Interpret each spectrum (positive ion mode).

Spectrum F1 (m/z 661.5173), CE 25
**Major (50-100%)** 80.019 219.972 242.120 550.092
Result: Composition C39H74KO5+; not identified further. Another ion of the same compound would help confirm this. Much of the strong signal is not assigned to this ion. It comes off at 766 s.

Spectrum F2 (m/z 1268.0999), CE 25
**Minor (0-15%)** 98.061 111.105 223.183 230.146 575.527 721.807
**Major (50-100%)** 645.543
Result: Tentative composition C78H148NaO10+. Another ion of the same compound would help confirm this. Much of the strong signal is not assigned to this ion. It comes off at 770 s.

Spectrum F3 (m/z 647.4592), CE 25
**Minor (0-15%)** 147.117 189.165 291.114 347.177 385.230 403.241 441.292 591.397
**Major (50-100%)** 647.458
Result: Composition C42H64O3P+; not identified further. It comes off at 761 s.

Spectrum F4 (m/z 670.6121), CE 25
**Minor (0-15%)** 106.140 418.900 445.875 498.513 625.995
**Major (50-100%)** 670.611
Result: Composition C42H81NNaO3+; not identified further. Another ion of the same compound would help confirm this. It comes off at 773 s.

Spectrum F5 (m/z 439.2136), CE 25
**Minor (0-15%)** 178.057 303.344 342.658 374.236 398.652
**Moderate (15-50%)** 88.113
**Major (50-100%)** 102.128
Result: By mass alone: 102.128 C6H16N+, 88.113 C5H14N+. Formula: undetermined. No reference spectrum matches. It comes off at 770 s.

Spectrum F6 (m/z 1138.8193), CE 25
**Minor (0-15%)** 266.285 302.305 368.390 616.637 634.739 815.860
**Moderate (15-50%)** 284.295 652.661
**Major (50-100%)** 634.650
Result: Composition C60H116NO18+; not identified further. It comes off at 762 s.

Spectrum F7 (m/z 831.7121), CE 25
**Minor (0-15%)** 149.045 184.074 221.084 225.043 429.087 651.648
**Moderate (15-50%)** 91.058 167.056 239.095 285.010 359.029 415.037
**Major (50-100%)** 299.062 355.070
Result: Composition C48H96NO9+; not identified further. The selected precursor is its M+1 isotope peak. It comes off at 754 s.

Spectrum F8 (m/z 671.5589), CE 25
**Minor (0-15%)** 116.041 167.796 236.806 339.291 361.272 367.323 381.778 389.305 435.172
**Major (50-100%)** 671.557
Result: Candidate ion formulas, none certain: C41H76NaO5+ (score 0.28, explains 54%). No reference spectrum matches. It comes off at 766 s.

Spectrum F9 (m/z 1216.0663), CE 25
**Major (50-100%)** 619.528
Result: Composition C74H144NaO10+; not identified further. Another ion of the same compound would help confirm this. Much of the strong signal is not assigned to this ion. It comes off at 761 s.

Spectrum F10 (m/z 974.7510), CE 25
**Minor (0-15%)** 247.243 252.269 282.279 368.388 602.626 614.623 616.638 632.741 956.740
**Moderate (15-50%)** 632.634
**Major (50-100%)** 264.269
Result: Composition C54H104NO13+; not identified further. It comes off at 761 s.

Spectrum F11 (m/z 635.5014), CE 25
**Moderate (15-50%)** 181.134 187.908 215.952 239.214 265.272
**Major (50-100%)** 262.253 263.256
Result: Composition C37H72KO5+; not identified further. Another ion of the same compound would help confirm this. Much of the strong signal is not assigned to this ion. It comes off at 760 s.

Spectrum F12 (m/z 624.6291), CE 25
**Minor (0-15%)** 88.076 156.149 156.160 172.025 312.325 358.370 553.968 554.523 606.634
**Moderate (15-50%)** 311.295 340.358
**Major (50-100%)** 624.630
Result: Composition C40H82NO3+; not identified further. It comes off at 766 s.

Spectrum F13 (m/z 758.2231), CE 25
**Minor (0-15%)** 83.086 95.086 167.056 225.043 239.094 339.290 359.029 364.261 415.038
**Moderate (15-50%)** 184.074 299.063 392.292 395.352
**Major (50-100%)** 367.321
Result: Likely siloxane background ion. This scan alone may not settle the call. The spectrum may be mixed. It comes off at 754 s.

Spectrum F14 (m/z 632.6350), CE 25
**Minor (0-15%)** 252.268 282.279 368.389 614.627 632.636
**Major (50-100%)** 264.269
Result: Composition C42H82NO2+; not identified further. It comes off at 755 s.

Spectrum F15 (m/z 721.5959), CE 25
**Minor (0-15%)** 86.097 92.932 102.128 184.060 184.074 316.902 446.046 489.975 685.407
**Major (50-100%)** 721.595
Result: By mass alone: 102.128 C6H16N+, 86.097 C5H12N+. Formula: undetermined. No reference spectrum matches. It comes off at 765 s.

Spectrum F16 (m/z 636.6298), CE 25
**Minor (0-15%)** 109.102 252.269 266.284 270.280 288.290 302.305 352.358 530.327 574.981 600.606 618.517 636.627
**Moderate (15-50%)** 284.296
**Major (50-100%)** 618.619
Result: Composition C41H82NO3+; not identified further. It comes off at 770 s.

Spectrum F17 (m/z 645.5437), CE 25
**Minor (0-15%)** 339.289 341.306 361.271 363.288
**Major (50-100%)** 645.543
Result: Tentative composition C39H74NaO5+. It comes off at 769 s.
Annotated peaks: 339.289 C19H40NaO3+; 341.306 C21H41O3+; 363.288 C21H40NaO3+; 645.543 precursor

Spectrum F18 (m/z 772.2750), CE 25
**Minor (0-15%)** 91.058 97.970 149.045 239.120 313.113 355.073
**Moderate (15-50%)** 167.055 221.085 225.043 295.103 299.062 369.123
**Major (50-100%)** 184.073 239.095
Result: Likely siloxane background ion. This scan alone may not settle the call. It comes off at 771 s.

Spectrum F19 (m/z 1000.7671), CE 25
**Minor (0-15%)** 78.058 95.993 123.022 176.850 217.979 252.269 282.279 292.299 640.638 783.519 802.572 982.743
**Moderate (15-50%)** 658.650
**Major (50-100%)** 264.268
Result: Composition C56H106NO13+; not identified further. It comes off at 752 s.

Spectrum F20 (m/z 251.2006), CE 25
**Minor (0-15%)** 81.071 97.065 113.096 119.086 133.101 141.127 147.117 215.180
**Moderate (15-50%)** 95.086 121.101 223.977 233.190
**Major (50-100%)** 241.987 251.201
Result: Composition C16H27O2+; not identified further. It comes off at 768 s.
Annotated peaks: 81.071 C6H9+ loss of C10H18O2; 95.086 C7H11+ loss of C9H16O2; 97.065 C6H9O+ loss of C10H18O; 113.096 C7H13O+ loss of C9H14O; 119.086 C9H11+ loss of C7H16O2; 121.101 C9H13+ loss of C7H14O2; 133.101 C10H13+ loss of C6H14O2; 141.127 C9H17O+ loss of C7H10O; 147.117 C11H15+ loss of C5H12O2; 215.180 C16H23+ loss of 2 H2O; 233.190 C16H25O+ loss of H2O; 251.201 precursor

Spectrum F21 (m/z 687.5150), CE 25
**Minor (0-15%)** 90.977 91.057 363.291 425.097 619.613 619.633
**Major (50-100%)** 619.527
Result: Candidate ion formulas, none certain: C37H71N2O9+ (score 0.12, explains 56%). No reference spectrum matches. It comes off at 760 s.

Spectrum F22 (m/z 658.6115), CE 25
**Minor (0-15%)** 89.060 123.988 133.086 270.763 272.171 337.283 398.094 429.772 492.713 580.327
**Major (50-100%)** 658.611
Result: Composition C41H81NNaO3+; not identified further. Another ion of the same compound would help confirm this. It comes off at 769 s.

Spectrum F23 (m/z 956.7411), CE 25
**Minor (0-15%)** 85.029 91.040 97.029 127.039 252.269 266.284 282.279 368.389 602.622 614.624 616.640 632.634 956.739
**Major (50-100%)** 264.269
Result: Composition C54H102NO12+; not identified further. It comes off at 756 s.

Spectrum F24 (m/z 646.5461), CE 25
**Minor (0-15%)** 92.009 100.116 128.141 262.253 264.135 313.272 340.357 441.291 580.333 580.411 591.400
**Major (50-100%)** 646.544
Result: Tentative composition C39H74NaO5+. The selected precursor is its M+1 isotope peak. It comes off at 762 s.

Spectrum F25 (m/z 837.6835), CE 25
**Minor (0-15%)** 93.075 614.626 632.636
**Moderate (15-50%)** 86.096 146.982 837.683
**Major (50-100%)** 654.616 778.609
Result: Composition C47H95N2NaO6P+; not identified further. It comes off at 772 s.

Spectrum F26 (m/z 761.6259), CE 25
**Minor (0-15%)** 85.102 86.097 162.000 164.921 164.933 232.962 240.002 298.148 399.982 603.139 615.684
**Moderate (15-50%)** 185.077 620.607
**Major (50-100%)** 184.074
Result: Composition C43H87NO7P+; not identified further. Likely class: Glycerophospholipids. The selected precursor is its M+1 isotope peak. It comes off at 767 s.

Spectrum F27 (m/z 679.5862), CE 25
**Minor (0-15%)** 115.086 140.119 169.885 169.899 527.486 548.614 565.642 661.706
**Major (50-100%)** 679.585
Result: Likely inorganic or metal-containing ion. It comes off at 755 s.

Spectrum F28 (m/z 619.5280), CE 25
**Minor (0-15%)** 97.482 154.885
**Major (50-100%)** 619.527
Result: Composition C37H72NaO5+; not identified further. This scan alone may not settle the call. It comes off at 757 s.

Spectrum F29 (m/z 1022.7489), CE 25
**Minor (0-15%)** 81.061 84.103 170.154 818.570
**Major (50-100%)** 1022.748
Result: Composition C56H105NNaO13+; not identified further. Another ion of the same compound would help confirm this. It comes off at 753 s.

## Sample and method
Acquired on: Thermo Q Exactive Orbitrap
This injection: run type: pooled QC; method: positive ion mode; chromatography: Reversed phase; ACQUITY UPLC CSH C18 (150 x 2.1mm,1.7um); material: Renal cancer cells (RCC4)
Study: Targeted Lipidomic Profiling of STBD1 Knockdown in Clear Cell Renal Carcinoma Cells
